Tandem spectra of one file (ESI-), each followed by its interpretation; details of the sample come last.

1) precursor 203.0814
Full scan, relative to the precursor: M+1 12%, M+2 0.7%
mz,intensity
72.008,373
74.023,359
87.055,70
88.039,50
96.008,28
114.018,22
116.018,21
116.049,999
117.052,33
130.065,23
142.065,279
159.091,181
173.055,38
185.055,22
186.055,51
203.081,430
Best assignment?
Ion formula probably C11H11N2O2-. The call may need more than this one scan. It comes off at 5.0 min. Collision energy 35.

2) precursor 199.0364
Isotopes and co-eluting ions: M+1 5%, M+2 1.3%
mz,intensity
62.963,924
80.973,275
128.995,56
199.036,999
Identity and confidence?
Ion formula probably C5H12O6P-. It comes off at 5.0 min. Collision energy 35.

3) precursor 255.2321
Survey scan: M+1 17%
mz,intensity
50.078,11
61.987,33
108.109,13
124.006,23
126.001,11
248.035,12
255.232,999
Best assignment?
Ion formula probably C16H31O2-. It comes off at 5.0 min. Collision energy 35.

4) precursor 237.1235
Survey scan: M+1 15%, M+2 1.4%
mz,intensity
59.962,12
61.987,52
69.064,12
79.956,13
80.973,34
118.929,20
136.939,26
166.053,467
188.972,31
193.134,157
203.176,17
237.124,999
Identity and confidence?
Ion formula probably C12H17N2O3-. A better scan would help confirm this. It comes off at 5.0 min. Collision energy 35.

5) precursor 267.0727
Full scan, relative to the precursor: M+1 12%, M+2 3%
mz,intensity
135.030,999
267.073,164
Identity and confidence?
[M-H]- of C10H12N4O5; a weak lead is Inosine, O=c1nc[nH]c2c1ncn2C1OC(CO)C(O)C1O or something close to it. It comes off at 5.1 min. Collision energy 35.
Ranked candidates for C10H12N4O5 [M-H]-: 0.48 Inosine, O=c1nc[nH]c2c1ncn2C1OC(CO)C(O)C1O; 0.06 Allopurinol riboside, OCC1OC(n2ncc3c(O)ncnc32)C(O)C1O; 0.04 2-(hydroxymethyl)-5-(7H-purin-6-yloxy)oxolane-3,4-diol, OCC1OC(Oc2ncnc3nc[nH]c23)C(O)C1O; 0.04 2-(hydroxymethyl)-5-(2-hydroxypurin-9-yl)oxolane-3,4-diol, O=c1nc2c(c[nH]1)ncn2C1OC(CO)C(O)C1O; 0.38 not listed

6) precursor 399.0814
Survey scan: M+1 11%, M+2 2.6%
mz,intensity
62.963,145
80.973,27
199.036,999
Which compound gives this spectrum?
Possibly a dimer of the ion at 199.036. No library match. Ranked ion formulas (unconfirmed): C11H19N4O10S- 0.24. It comes off at 5.2 min. Collision energy 35.

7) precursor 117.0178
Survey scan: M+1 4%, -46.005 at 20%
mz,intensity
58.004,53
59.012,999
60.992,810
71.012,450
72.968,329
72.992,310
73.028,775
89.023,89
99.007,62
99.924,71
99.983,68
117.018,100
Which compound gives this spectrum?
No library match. No confident formula. Precursor loses CO2 to 73.028, CH2O2 to 71.012. It comes off at 5.3 min. Collision energy 35.

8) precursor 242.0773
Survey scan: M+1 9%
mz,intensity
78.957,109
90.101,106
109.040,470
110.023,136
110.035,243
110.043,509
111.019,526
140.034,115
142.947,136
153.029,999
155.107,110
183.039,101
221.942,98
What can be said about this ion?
Ion formula C9H12N3O5-; adduct and structure open. It comes off at 5.3 min. Collision energy 35.

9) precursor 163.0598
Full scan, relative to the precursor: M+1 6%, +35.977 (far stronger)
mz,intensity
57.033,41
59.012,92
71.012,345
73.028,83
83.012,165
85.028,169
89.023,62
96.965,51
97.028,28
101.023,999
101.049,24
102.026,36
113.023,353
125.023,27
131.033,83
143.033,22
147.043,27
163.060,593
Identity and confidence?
Ion formula C6H11O5-; adduct and structure open. It comes off at 5.3 min. Collision energy 35.

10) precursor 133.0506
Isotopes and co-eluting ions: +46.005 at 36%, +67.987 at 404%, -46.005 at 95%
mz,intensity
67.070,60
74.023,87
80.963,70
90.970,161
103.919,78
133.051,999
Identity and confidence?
Ion formula C5H9O4-; adduct and structure open. A better scan would help confirm this. It comes off at 5.3 min. Collision energy 35.

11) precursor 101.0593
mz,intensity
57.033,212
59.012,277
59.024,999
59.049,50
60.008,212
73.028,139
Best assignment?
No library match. No confident formula. The spectrum may be mixed. It comes off at 5.4 min. Collision energy 35.

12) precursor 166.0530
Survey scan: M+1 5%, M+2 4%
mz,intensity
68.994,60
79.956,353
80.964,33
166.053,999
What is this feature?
Reads as inorganic or metal-containing ion. A better scan would help confirm this. It comes off at 5.4 min. Collision energy 35.

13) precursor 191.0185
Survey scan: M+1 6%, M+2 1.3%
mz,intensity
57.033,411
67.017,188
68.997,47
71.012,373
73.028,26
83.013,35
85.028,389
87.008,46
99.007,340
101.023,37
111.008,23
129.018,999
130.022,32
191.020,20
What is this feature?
Ion formula C6H7O7-; adduct and structure open. Much of the strong signal is not assigned to this ion. It comes off at 5.4 min. Collision energy 35.

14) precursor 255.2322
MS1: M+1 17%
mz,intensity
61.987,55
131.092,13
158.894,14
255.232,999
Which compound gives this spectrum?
Ion formula C16H31O2-; adduct and structure open. It comes off at 5.5 min. Collision energy 35.

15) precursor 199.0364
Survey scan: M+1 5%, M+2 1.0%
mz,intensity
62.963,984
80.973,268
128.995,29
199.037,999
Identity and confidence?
Ion formula probably C5H12O6P-. It comes off at 5.5 min. Collision energy 35.

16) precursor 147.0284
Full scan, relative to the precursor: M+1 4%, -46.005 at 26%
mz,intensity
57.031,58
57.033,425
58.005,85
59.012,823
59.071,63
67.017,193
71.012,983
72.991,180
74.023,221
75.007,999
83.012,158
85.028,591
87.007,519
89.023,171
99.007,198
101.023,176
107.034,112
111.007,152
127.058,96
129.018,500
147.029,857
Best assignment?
Ion formula C5H7O5-; adduct and structure open. It comes off at 5.5 min. Collision energy 35.

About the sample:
Organism or sample type: Mus musculus
Acquired on: Thermo Q Exactive Orbitrap
Preparation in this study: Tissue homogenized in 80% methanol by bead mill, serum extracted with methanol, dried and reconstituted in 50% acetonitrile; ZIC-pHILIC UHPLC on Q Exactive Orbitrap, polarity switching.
This injection: treatment: 13C-glucose infusion of dam for 3 hours; time: embryonic day 15; health: normal pregnancy (euglycemic); material: fetal brain; genotype: wild type dam
Study: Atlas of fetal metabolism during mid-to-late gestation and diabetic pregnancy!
